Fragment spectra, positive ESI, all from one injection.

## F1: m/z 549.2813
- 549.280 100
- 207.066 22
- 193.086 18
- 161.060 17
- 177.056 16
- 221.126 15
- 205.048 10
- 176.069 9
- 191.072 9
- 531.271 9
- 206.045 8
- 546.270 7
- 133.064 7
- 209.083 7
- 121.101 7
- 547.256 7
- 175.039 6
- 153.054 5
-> Precursor loses H2O to 531.271. Small ions: 153.054 C8H9O3+, 121.101 C9H13+. No confident formula. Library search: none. Retention 135 s.

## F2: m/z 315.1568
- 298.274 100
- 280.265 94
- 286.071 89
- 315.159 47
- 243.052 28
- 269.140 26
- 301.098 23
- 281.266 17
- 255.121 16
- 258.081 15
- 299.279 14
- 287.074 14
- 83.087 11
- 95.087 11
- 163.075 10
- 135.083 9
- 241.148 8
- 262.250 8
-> No confident formula. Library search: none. Retention 354 s.

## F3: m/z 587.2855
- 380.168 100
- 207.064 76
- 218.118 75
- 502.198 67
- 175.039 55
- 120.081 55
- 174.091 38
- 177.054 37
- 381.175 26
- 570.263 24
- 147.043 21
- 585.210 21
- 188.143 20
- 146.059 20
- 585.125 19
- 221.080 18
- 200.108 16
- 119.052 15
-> Ion formula probably C33H39N4O6+. This scan alone may not settle the call. Retention 180 s.

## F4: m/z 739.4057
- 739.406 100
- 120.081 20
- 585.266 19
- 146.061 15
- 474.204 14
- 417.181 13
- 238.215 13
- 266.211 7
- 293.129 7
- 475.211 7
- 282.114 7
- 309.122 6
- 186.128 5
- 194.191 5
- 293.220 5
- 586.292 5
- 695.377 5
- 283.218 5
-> Small ions: 120.081 C8H10N+. No confident formula. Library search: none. Retention 451 s.

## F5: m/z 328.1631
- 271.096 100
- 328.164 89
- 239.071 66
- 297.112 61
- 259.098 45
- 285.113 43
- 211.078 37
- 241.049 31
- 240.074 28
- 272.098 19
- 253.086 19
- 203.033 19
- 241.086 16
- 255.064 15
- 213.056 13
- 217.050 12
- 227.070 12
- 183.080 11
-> Probably not a sample metabolite as such: calcium adduct ion, CaC15H30NO2S+. Retention 455 s.

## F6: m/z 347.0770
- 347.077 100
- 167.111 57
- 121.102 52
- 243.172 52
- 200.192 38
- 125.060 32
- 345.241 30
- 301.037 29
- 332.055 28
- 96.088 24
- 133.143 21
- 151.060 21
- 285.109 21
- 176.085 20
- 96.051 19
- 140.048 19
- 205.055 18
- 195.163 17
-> Ion formula C17H15O8+; adduct and structure open. This scan alone may not settle the call. Some main peaks are unassigned, so the spectrum may be mixed. Retention 136 s.

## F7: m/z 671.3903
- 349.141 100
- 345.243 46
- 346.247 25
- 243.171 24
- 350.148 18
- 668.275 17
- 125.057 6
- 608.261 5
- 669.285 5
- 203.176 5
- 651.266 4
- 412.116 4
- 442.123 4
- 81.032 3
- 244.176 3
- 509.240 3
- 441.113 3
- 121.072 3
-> Tentatively COc1ccc(C23CCC(CN(C(=O)C4CCC(OC(=O)N5CC(O)C5)CC4)c4nccc(-c5cnn(C(C)C)c5)n4)(CC2)CC3)cc1C or a related isomer (C38H50N6O5, [M+H]+). This scan alone may not settle the call. Retention 475 s.

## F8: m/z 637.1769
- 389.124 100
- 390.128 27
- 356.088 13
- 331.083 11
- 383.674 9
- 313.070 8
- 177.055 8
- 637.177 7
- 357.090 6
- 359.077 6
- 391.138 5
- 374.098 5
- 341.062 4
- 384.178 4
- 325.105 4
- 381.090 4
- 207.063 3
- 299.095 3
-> Ion formula probably C29H33O16+. This scan alone may not settle the call. Retention 235 s.

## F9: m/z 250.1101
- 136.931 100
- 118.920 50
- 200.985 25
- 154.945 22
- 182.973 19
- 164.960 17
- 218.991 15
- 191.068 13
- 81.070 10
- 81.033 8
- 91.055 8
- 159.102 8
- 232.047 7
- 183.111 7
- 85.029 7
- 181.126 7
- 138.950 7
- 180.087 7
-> Ion formula probably C9H17N5NaS+. Some main peaks are unassigned, so the spectrum may be mixed. Retention 452 s.

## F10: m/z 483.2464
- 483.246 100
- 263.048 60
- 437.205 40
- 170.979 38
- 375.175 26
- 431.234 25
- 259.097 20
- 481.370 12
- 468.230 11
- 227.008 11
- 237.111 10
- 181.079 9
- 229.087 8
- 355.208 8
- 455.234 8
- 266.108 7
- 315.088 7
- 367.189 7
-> Precursor loses C2H6O to 437.205. No confident formula. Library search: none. Retention 536 s.

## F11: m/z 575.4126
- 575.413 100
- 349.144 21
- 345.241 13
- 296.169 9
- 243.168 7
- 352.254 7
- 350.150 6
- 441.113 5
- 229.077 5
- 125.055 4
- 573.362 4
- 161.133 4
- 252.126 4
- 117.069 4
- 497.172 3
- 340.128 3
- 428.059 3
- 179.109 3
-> Small ions: 161.133 C12H17+. No confident formula. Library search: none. Retention 512 s.

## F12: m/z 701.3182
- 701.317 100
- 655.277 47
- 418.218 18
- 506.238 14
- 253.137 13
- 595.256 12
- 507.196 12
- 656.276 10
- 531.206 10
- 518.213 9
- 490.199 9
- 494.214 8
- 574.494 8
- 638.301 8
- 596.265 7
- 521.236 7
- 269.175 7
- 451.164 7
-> Precursor loses C2H6O to 655.277. No confident formula. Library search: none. Retention 513 s.

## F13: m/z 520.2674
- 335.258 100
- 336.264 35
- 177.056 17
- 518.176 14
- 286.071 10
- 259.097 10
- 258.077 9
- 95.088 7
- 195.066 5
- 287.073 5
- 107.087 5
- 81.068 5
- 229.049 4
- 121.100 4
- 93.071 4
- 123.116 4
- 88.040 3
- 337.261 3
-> Probably LPS 18:3, C24H42NO9P, as [M+H]+. Retention 376 s.

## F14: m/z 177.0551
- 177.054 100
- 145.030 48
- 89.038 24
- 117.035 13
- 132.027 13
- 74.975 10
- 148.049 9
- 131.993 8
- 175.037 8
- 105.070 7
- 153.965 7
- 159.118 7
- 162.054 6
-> Precursor loses C2H4O2 to 117.035. Ion C10H9O3+, likely [M+H]+ of C10H8O3; structure open. Retention 269 s.

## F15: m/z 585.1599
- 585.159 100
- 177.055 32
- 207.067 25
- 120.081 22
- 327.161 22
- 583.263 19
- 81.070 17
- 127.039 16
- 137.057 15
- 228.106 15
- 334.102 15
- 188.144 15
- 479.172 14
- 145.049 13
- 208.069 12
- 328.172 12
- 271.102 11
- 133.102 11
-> Small ions: 145.049 C6H9O4+, 127.039 C6H7O3+, 81.070 C6H9+. No confident formula. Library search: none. Retention 203 s.

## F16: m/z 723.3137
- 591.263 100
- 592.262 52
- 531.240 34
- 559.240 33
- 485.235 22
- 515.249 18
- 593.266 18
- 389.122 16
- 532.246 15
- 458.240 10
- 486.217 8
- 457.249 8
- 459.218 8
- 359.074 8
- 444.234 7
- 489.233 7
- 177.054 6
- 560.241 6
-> Tentative formulas, best first: C38H47N2O12+ (93% of fragment height). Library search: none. Retention 474 s.

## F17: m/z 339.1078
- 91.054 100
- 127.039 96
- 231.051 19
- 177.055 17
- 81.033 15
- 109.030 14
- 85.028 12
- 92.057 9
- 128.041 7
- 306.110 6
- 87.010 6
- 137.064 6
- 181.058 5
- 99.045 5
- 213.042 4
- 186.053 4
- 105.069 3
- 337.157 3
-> Precursor loses C6H10O5 to 177.055. Ion formula probably C16H19O8+. This scan alone may not settle the call. Retention 128 s.

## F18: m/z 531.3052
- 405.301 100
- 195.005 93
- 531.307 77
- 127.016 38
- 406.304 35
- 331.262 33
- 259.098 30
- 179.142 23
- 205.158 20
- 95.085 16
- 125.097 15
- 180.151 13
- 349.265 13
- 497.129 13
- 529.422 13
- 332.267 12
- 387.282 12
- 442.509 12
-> Small ions: 95.085 C7H11+. No confident formula. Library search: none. Retention 426 s.

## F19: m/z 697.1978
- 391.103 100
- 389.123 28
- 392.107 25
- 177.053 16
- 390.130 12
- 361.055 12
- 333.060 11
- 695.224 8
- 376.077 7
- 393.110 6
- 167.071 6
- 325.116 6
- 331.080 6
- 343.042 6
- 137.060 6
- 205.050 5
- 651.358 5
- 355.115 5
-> Ion C31H37O18+, likely [M+H]+ of C31H36O18; structure open. This scan alone may not settle the call. Retention 224 s.
Possible structures for C31H36O18 [M+H]+ (probability): COc1cc(-c2oc3c(OC)c(O)c(OC)c(OC)c3c(=O)c2OC2OC(COC(=O)CC(C)(O)CC(=O)O)C(O)C(O)C2O)ccc1O 0.21 | something else 0.79

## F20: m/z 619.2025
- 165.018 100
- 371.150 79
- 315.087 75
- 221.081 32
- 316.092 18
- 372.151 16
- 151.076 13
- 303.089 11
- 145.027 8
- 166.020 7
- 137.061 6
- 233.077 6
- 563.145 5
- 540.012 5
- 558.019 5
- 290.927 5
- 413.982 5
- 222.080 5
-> Ion C30H35O14+, likely [M+H]+ of C30H34O14; structure open. Likely class: Flavonoids. Retention 260 s.

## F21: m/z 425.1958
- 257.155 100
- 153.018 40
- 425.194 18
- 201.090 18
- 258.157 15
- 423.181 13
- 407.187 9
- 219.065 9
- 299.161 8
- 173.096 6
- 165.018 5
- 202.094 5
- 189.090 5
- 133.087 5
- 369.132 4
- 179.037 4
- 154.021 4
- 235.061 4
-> Ion C25H29O6+, likely [M+H]+ of C25H28O6; structure open. Retention 404 s.

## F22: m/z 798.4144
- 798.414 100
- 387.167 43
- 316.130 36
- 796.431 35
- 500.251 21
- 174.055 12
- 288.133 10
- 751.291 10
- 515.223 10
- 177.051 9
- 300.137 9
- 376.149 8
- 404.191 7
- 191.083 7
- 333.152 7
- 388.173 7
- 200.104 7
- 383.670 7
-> No confident formula. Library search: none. Retention 236 s.

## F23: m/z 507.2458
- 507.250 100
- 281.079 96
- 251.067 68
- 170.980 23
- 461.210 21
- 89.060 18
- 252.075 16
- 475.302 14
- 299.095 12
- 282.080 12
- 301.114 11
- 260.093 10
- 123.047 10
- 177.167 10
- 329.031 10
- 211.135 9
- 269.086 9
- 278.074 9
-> Ion formula probably C27H36N2NaO6+. Another ion of the same compound would help confirm this. Retention 504 s.

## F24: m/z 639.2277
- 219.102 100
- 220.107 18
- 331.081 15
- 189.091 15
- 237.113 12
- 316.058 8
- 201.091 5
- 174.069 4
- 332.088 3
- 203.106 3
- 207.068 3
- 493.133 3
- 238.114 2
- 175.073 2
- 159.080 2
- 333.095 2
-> Ion formula probably C30H39O15+. Likely class: Lignan glycosides. Retention 173 s.

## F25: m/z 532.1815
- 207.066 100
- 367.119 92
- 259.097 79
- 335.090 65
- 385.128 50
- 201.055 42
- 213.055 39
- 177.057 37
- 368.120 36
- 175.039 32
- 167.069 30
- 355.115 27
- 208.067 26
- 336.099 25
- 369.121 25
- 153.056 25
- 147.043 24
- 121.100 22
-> Ion formula probably C26H30NO11+. Retention 193 s.

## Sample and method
Organism: Citrus sinensis
MS platform: maXis 4G
Preparation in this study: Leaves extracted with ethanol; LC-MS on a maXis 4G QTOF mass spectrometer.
Material: leaf
Extract: ethanol
Method: maXis 4G LC-MS
Project: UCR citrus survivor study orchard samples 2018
